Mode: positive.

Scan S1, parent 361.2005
msms = {99.903: 43, 105.033: (49, "C7H5O+"), 121.065: (168, "C8H9O+"), 163.112: (553, "C11H15O+"), 207.836: 39, 216.029: 37, 239.146: 44, 301.181: (48, "C19H25O3+ (loss of C2H4O2)"), 343.192: (50, "C21H27O4+ (loss of H2O)"), 361.200: (999, "precursor")}
Best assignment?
[M+H]+ of C21H28O5; best candidate, uncertain: Cortisone, CC12CCC(=O)C=C1CCC1C2C(=O)CC2(C)C1CCC2(O)C(=O)CO. Likely class: Steroids and steroid derivatives. (p = 0.65). Elutes at 3.9 min.
Candidates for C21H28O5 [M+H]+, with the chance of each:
- Cortisone, CC12CCC(=O)C=C1CCC1C2C(=O)CC2(C)C1CCC2(O)C(=O)CO, p=0.65
- other, p=0.35

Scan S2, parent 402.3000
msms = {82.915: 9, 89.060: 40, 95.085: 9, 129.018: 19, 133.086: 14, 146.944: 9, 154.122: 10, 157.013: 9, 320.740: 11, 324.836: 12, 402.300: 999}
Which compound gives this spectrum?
By mass alone: 95.085 C7H11+, 89.060 C4H9O2+. Possible markers: 89.060 (polyethylene glycol unit). Elutes at 3.8 min.

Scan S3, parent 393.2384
msms = {67.055: 39, 69.034: (999, "C4H5O+"), 86.096: (71, "C5H12N+"), 100.112: (42, "C6H14N+"), 113.060: (332, "C6H9O2+"), 120.081: 27, 134.096: (40, "C9H12N+"), 146.096: 25, 149.024: (54, "C8H5O3+"), 150.026: 30, 202.159: (50, "C14H20N+"), 237.196: (88, "C14H25N2O+"), 263.176: (90, "C15H23N2O2+"), 281.186: (141, "C15H25N2O3+"), 393.239: (407, "precursor")}
Annotation?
[M+H]+ of C21H32N2O5; best candidate, uncertain: CC(C)CNCC(O)C(Cc1ccccc1)NC(=O)OC1COC2OCCC12. (p = 0.54). Elutes at 3.1 min.
Candidates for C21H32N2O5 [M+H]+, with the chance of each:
- CC(C)CNCC(O)C(Cc1ccccc1)NC(=O)OC1COC2OCCC12, p=0.54
- other, p=0.46

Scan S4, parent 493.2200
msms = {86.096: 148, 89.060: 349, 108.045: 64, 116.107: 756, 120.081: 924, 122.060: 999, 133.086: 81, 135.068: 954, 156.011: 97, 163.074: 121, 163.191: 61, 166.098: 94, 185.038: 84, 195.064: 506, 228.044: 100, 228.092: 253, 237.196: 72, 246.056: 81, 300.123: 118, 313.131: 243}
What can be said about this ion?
By mass alone: 133.086 C6H13O3+, 122.060 C7H8NO+, 120.081 C8H10N+, 116.107 C6H14NO+, 108.045 C6H6NO+, 89.060 C4H9O2+, 86.096 C5H12N+. Possible markers: 120.081 (phenylalanine immonium), 89.060 (polyethylene glycol unit). Elutes at 3.8 min.

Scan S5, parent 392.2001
msms = {57.070: 26, 71.086: 28, 86.096: (44, "C5H12N+"), 92.049: (48, "C6H6N+"), 108.044: (118, "C6H6NO+"), 113.107: (61, "C6H13N2+"), 120.081: (90, "C8H10N+"), 127.123: 24, 129.070: (44, "C10H9+"), 146.096: (65, "C10H12N+"), 149.023: (200, "C8H5O3+"), 150.027: 21, 156.011: (999, "C6H6NO2S+"), 157.015: 37, 164.107: (54, "C10H14NO+"), 200.143: 33, 202.159: (59, "C14H20N+"), 237.196: 28, 241.100: (212, "C11H17N2O2S+"), 392.200: (295, "precursor")}
Best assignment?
Likely CC(C)CN(CC(O)C(N)Cc1ccccc1)S(=O)(=O)c1ccc(N)cc1 (C20H29N3O3S, [M+H]+). (p = 0.71). Elutes at 3.7 min.
Candidates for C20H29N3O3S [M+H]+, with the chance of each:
- CC(C)CN(CC(O)C(N)Cc1ccccc1)S(=O)(=O)c1ccc(N)cc1, p=0.71
- other, p=0.29

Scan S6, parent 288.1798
msms = {89.060: (552, "C4H9O2+"), 90.977: 179, 91.931: 43, 93.070: (206, "C7H9+"), 110.841: 43, 121.065: (999, "C8H9O+"), 133.086: (208, "C6H13O3+"), 151.183: 46, 163.958: 42, 165.091: 408, 224.217: 43, 226.254: 55, 237.909: 42, 271.154: (264, "C14H23O5+ (loss of NH3)")}
Best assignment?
Likely 2-[2-[2-(2-phenoxyethoxy)ethoxy]ethoxy]ethanol, OCCOCCOCCOCCOc1ccccc1 (C14H22O5, [M+NH4]+). (p = 0.74). Elutes at 3.7 min.
Candidates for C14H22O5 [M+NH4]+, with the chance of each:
- 2-[2-[2-(2-phenoxyethoxy)ethoxy]ethoxy]ethanol, OCCOCCOCCOCCOc1ccccc1, p=0.74
- other, p=0.26

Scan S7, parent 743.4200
msms = {67.055: 27, 70.065: (999, "C4H8N+"), 72.081: (105, "C4H10N+"), 74.018: 24, 79.054: 24, 81.034: (53, "C5H5O+"), 83.049: 27, 86.097: (65, "C5H12N+"), 95.049: 29, 105.070: 24, 131.086: 26, 183.150: (280, "C10H19N2O+"), 185.165: (52, "C10H21N2O+"), 188.092: 38, 211.144: (480, "C11H19N2O2+"), 220.186: 24, 228.151: 30, 310.212: (181, "C16H28N3O3+"), 313.139: 473, 423.297: 48, 426.222: (251, "C20H32N3O7+"), 525.292: 152, 586.933: 29}
Identity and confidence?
Ion formula probably C34H59N6O12+. (p = 0.68). Elutes at 3.7 min.

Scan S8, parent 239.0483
msms = {89.060: 141, 95.049: (263, "C6H7O+"), 123.890: 64, 131.060: (307, "C8H7N2+"), 136.023: 80, 141.000: (134, "C6H5O2S+ (loss of C4H6N2O)"), 144.045: (71, "C9H6NO+ (loss of CH5NO2S)"), 159.068: (119, "C10H9NO+•"), 179.027: (73, "C8H7N2OS+ (loss of C2H4O2)"), 239.048: (999, "precursor")}
Which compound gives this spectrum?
[M+H]+ of C10H10N2O3S; best candidate, uncertain: N-(5-methyl-1,2-oxazol-3-yl)benzenesulfonamide, Cc1cc(NS(=O)(=O)c2ccccc2)no1. Likely class: Benzene and substituted derivatives. (p = 0.57). Elutes at 3.8 min.
Candidates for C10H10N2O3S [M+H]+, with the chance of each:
- N-(5-methyl-1,2-oxazol-3-yl)benzenesulfonamide, Cc1cc(NS(=O)(=O)c2ccccc2)no1, p=0.57
- other, p=0.43

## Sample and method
Source: Homo sapiens
MS platform: Q Exactive
Preparation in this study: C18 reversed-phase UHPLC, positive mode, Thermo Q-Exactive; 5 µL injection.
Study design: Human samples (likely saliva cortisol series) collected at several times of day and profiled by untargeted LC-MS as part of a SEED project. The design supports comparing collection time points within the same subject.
Time: 19:00
Method: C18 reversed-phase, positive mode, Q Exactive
Study: SEED - - part 1 Jan 2018
